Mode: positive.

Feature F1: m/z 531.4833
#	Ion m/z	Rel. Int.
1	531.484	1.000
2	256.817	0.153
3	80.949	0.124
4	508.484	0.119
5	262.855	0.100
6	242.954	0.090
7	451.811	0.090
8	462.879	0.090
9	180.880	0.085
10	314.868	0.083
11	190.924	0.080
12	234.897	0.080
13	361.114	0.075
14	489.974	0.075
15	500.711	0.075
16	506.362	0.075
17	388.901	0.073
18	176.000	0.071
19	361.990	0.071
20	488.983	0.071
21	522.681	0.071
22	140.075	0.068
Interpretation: Ion formula probably C32H64N2NaO2+. This ion alone may not settle the call. Elutes at 424 s.

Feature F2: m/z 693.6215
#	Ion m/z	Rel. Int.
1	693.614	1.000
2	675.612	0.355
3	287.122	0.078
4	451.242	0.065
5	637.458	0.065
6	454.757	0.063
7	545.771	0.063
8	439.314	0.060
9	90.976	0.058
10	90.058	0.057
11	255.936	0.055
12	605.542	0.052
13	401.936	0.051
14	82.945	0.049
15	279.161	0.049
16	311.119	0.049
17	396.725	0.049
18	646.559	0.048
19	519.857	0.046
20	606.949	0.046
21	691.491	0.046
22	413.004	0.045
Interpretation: Likely inorganic or metal-containing ion. Elutes at 429 s.

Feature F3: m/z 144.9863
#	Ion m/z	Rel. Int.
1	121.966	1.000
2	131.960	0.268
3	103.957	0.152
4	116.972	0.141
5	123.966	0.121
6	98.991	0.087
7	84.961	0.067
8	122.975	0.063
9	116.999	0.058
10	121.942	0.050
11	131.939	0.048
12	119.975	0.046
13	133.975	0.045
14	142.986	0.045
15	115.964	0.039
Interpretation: Likely inorganic or metal-containing ion. Elutes at 442 s.

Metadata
Sample origin: Homo sapiens
Instrument: maXis
Dataset: DrugMetabolism
